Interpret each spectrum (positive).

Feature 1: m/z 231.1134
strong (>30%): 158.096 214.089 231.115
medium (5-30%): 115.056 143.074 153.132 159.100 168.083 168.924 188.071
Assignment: [M+H]+ of C13H14N2O2; best candidate, uncertain: Tetrahydroharman-3-carboxylic acid, CC1NC(C(=O)O)Cc2c1[nH]c1ccccc21. This scan alone may not settle the call. Confidence 0.64. RT = 2.0 min.
Candidates for C13H14N2O2 [M+H]+, with the chance of each: Tetrahydroharman-3-carboxylic acid, CC1NC(C(=O)O)Cc2c1[nH]c1ccccc21 (64%); other (36%)
Assigned peaks: 231.115 = precursor; 188.071 = C11H10NO2+ (loss of C2H5N); 158.096 = C11H12N+ (loss of C2H3NO2); 143.074 = C10H9N+•

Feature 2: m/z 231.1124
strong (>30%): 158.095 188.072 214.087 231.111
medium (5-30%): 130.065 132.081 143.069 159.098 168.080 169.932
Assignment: Ion formula probably C13H15N2O2+. This scan alone may not settle the call. RT = 2.0 min

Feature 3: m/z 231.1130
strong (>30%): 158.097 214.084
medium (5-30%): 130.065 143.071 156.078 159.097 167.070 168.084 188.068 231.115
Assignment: [M+H]+ of C13H14N2O2; best candidate, uncertain: Tetrahydroharman-3-carboxylic acid, CC1NC(C(=O)O)Cc2c1[nH]c1ccccc21. This scan alone may not settle the call. Confidence 0.68. RT = 2.0 min.
Candidates for C13H14N2O2 [M+H]+, with the chance of each: Tetrahydroharman-3-carboxylic acid, CC1NC(C(=O)O)Cc2c1[nH]c1ccccc21 (68%); CC1c2c([nH]c3ccccc23)CNC1C(=O)O (3%); other (29%)
Assigned peaks: 231.115 = precursor; 158.097 = C11H12N+ (loss of C2H3NO2); 130.065 = C9H8N+

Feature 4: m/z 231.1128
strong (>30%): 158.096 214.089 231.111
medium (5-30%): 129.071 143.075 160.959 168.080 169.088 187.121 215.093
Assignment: Likely Tetrahydroharman-3-carboxylic acid, CC1NC(C(=O)O)Cc2c1[nH]c1ccccc21 (C13H14N2O2, [M+H]+). Class: Harmala alkaloids. This scan alone may not settle the call. Confidence 0.80. RT = 2.0 min.
Candidates for C13H14N2O2 [M+H]+, with the chance of each: Tetrahydroharman-3-carboxylic acid, CC1NC(C(=O)O)Cc2c1[nH]c1ccccc21 (80%); other (20%)
Assigned peaks: 231.111 = precursor; 168.080 = C12H10N+ (loss of CH5NO2); 158.096 = C11H12N+ (loss of C2H3NO2)

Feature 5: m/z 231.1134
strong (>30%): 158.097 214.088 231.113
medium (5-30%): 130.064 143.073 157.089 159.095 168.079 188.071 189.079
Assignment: [M+H]+ of C13H14N2O2; best candidate, uncertain: Tetrahydroharman-3-carboxylic acid, CC1NC(C(=O)O)Cc2c1[nH]c1ccccc21. This scan alone may not settle the call. Confidence 0.66. RT = 2.0 min.
Candidates for C13H14N2O2 [M+H]+, with the chance of each: Tetrahydroharman-3-carboxylic acid, CC1NC(C(=O)O)Cc2c1[nH]c1ccccc21 (66%); other (34%)
Assigned peaks: 231.113 = precursor; 188.071 = C11H10NO2+ (loss of C2H5N); 158.097 = C11H12N+ (loss of C2H3NO2); 143.073 = C10H9N+•; 130.064 = C9H8N+

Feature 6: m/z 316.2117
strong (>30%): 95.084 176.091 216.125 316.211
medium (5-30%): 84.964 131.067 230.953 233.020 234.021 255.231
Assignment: Ion formula probably C16H30NO5+. The call may need more than this one scan. Much of the strong signal is not assigned to this ion. RT = 2.1 min

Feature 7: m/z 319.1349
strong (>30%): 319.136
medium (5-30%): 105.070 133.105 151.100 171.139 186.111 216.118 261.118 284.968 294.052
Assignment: Low-mass fragments fit 171.139 C10H19O2+, 105.070 C8H9+. RT = 2.2 min

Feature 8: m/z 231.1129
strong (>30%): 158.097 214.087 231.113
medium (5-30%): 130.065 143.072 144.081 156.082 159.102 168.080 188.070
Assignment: Likely Tetrahydroharman-3-carboxylic acid, CC1NC(C(=O)O)Cc2c1[nH]c1ccccc21 (C13H14N2O2, [M+H]+). Class: Harmala alkaloids. Confidence 0.73. RT = 2.2 min.
Candidates for C13H14N2O2 [M+H]+, with the chance of each: Tetrahydroharman-3-carboxylic acid, CC1NC(C(=O)O)Cc2c1[nH]c1ccccc21 (73%); other (27%)
Assigned peaks: 231.113 = precursor; 214.087 = C13H12NO2+ (loss of NH3); 188.070 = C11H10NO2+ (loss of C2H5N); 158.097 = C11H12N+ (loss of C2H3NO2); 144.081 = C10H10N+ (loss of C3H5NO2); 143.072 = C10H9N+•; 130.065 = C9H8N+ indolylmethyl (quinolinium)

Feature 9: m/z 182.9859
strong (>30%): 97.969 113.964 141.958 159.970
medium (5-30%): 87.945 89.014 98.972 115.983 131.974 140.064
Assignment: Reads as inorganic or metal-containing ion. Confidence 0.80. RT = 2.2 min

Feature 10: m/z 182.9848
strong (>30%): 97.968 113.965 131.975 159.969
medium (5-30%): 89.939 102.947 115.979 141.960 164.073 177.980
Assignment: Reads as inorganic or metal-containing ion. Confidence 0.80. RT = 2.2 min

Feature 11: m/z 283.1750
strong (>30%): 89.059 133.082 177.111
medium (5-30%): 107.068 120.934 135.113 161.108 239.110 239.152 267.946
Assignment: Ion formula C12H27O7+; adduct and structure open. This scan alone may not settle the call. RT = 2.2 min

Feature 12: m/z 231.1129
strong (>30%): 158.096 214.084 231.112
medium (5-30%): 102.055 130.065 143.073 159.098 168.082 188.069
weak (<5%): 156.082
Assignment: Likely Tetrahydroharman-3-carboxylic acid, CC1NC(C(=O)O)Cc2c1[nH]c1ccccc21 (C13H14N2O2, [M+H]+). This scan alone may not settle the call. Confidence 0.80. RT = 2.2 min.
Candidates for C13H14N2O2 [M+H]+, with the chance of each: Tetrahydroharman-3-carboxylic acid, CC1NC(C(=O)O)Cc2c1[nH]c1ccccc21 (80%); other (20%)
Assigned peaks: 231.112 = precursor; 168.082 = C12H10N+ (loss of CH5NO2); 158.096 = C11H12N+ (loss of C2H3NO2); 143.073 = C10H9N+•; 130.065 = C9H8N+ indolylmethyl (quinolinium); 102.055 = C4H8NO2+

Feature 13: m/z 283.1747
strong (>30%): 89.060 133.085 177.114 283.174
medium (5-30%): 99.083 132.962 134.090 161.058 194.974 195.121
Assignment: Ion formula C12H27O7+; adduct and structure open. This scan alone may not settle the call. RT = 2.2 min

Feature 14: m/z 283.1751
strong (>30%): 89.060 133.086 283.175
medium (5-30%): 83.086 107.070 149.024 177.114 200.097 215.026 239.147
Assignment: [M+H]+ of C12H26O7; best candidate, uncertain: Hexaethylene glycol, OCCOCCOCCOCCOCCOCCO. This scan alone may not settle the call. Confidence 0.54. RT = 2.2 min.
Candidates for C12H26O7 [M+H]+, with the chance of each: Hexaethylene glycol, OCCOCCOCCOCCOCCOCCO (54%); other (46%)
Assigned peaks: 283.175 = precursor; 133.086 = C6H13O3+; 107.070 = C4H11O3+; 89.060 = C4H9O2+; 83.086 = C6H11+

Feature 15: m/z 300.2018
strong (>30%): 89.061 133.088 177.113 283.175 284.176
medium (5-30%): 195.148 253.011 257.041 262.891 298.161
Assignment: Ion formula probably C12H30NO7+. Confidence 0.89. RT = 2.2 min.
Assigned peaks: 283.175 = C12H27O7+ (loss of NH3)

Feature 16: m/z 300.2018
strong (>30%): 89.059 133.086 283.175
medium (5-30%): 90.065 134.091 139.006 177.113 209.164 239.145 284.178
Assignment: Ion formula probably C12H30NO7+. This scan alone may not settle the call. Confidence 0.84. RT = 2.2 min.
Candidates for C12H26O7 [M+NH4]+, with the chance of each: Hexaethylene glycol, OCCOCCOCCOCCOCCOCCO (30%); other (70%)
Assigned peaks: 283.175 = C12H27O7+ (loss of NH3); 133.086 = C6H13O3+; 89.059 = C4H9O2+

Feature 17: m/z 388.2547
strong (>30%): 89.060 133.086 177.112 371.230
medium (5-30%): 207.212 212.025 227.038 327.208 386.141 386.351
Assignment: Ion formula probably C16H38NO9+. Confidence 0.75. RT = 2.3 min.
Assigned peaks: 177.112 = C8H17O4+; 133.086 = C6H13O3+; 89.060 = C4H9O2+

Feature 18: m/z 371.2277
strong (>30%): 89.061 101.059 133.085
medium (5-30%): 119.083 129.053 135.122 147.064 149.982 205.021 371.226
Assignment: Ion formula probably C16H35O9+. RT = 2.3 min

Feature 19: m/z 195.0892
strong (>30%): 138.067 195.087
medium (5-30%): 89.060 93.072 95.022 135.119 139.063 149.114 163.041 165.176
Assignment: Low-mass fragments fit 138.067 C6H8N3O+, 89.060 C4H9O2+. Possible markers: 89.060 (polyethylene glycol unit). RT = 2.3 min

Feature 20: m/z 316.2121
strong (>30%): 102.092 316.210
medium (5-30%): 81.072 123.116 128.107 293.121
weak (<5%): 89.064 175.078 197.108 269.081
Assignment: Low-mass fragments fit 128.107 C7H14NO+, 102.092 C5H12NO+. RT = 2.3 min

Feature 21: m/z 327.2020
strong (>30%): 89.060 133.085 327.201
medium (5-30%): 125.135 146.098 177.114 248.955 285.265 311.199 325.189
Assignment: Ion formula probably C14H31O8+. RT = 2.3 min

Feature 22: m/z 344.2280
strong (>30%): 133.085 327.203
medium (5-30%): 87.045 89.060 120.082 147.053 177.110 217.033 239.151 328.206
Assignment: Ion formula probably C14H34NO8+. RT = 2.3 min

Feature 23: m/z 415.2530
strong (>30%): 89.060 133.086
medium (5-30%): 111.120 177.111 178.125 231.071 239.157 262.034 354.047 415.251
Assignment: Likely Nonaethylene glycol, OCCOCCOCCOCCOCCOCCOCCOCCOCCO (C18H38O10, [M+H]+). This scan alone may not settle the call. Confidence 0.76. RT = 2.3 min.
Candidates for C18H38O10 [M+H]+, with the chance of each: Nonaethylene glycol, OCCOCCOCCOCCOCCOCCOCCOCCOCCO (76%); other (24%)
Assigned peaks: 415.251 = precursor; 231.071 = C6H15O9+; 133.086 = C6H13O3+; 89.060 = C4H9O2+

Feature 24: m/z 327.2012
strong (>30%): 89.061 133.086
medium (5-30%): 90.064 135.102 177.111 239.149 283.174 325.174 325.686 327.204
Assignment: Best structure, with high confidence: heptaethylene glycol, OCCOCCOCCOCCOCCOCCOCCO (C14H30O8, [M+H]+). Class: Organooxygen compounds. This scan alone may not settle the call. Confidence 0.92. RT = 2.3 min.
Candidates for C14H30O8 [M+H]+, with the chance of each: heptaethylene glycol, OCCOCCOCCOCCOCCOCCOCCO (92%); other (8%)
Assigned peaks: 327.204 = precursor; 239.149 = C10H23O6+ (loss of C4H8O2); 135.102 = C6H15O3+; 133.086 = C6H13O3+; 89.061 = C4H9O2+

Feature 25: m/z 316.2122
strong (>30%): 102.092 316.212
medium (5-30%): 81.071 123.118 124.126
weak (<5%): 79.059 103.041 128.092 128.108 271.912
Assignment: Ion formula probably C16H30NO5+. Confidence 0.59. RT = 2.3 min.
Candidates for C16H29NO5 [M+H]+, with the chance of each: COC(=O)CCC(=O)OCCN1C(C)(C)CC(O)CC1(C)C (14%); C=C(CC(=O)OC)OOCCN1C(C)(C)CC(O)CC1(C)C (3%); other (83%)
Assigned peaks: 316.212 = precursor; 123.118 = C9H15+; 102.092 = C5H12NO+

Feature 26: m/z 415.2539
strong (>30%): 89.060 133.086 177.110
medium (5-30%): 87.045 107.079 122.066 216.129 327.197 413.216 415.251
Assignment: Likely Nonaethylene glycol, OCCOCCOCCOCCOCCOCCOCCOCCOCCO (C18H38O10, [M+H]+). This scan alone may not settle the call. Confidence 0.76. RT = 2.3 min.
Candidates for C18H38O10 [M+H]+, with the chance of each: Nonaethylene glycol, OCCOCCOCCOCCOCCOCCOCCOCCOCCO (76%); OCCOCCOCCOCC(COCCO)COCCOCCOCCO (3%); other (21%)
Assigned peaks: 415.251 = precursor; 133.086 = C6H13O3+; 89.060 = C4H9O2+; 87.045 = C4H7O2+

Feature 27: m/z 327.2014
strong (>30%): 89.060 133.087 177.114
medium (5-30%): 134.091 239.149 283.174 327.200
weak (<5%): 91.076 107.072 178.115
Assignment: Best structure, with high confidence: heptaethylene glycol, OCCOCCOCCOCCOCCOCCOCCO (C14H30O8, [M+H]+). This scan alone may not settle the call. Confidence 0.92. RT = 2.3 min.
Candidates for C14H30O8 [M+H]+, with the chance of each: heptaethylene glycol, OCCOCCOCCOCCOCCOCCOCCO (92%); other (8%)
Assigned peaks: 327.200 = precursor; 239.149 = C10H23O6+ (loss of C4H8O2); 133.087 = C6H13O3+; 91.076 = C4H11O2+; 89.060 = C4H9O2+

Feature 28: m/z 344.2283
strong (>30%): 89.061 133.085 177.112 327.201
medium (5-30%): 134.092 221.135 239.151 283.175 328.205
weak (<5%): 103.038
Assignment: [M+NH4]+ of C14H30O8; best candidate, uncertain: heptaethylene glycol, OCCOCCOCCOCCOCCOCCOCCO. This scan alone may not settle the call. Confidence 0.54. RT = 2.3 min.
Candidates for C14H30O8 [M+NH4]+, with the chance of each: heptaethylene glycol, OCCOCCOCCOCCOCCOCCOCCO (54%); other (46%)
Assigned peaks: 327.201 = C14H31O8+ (loss of NH3); 283.175 = C12H27O7+ (loss of C2H7NO); 177.112 = C8H17O4+; 133.085 = C6H13O3+; 89.061 = C4H9O2+

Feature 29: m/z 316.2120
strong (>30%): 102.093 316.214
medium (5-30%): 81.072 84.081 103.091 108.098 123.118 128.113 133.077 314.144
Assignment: Ion formula probably C16H30NO5+. RT = 2.4 min

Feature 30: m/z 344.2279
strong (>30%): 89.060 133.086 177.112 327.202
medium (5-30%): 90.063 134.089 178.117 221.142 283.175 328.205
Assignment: Likely heptaethylene glycol, OCCOCCOCCOCCOCCOCCOCCO (C14H30O8, [M+NH4]+). Confidence 0.76. RT = 2.4 min.
Candidates for C14H30O8 [M+NH4]+, with the chance of each: heptaethylene glycol, OCCOCCOCCOCCOCCOCCOCCO (76%); other (24%)
Assigned peaks: 327.202 = C14H31O8+ (loss of NH3); 177.112 = C8H17O4+; 133.086 = C6H13O3+; 89.060 = C4H9O2+

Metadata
Source: Homo sapiens
Acquired on: maXis
Study design: Fecal samples from American Gut Project participants, a subset chosen for high or low plant consumption.
Preparation in this study: Fecal samples extracted with ethanol; C18 reversed-phase UPLC on a Bruker maXis Impact, positive-mode LC-MS/MS.
This injection: material: feces; method: C18 RP-UPLC, Bruker maXis Impact, positive mode; extract: ethanol
Data set: AGP high/low plant consumption subset
Repository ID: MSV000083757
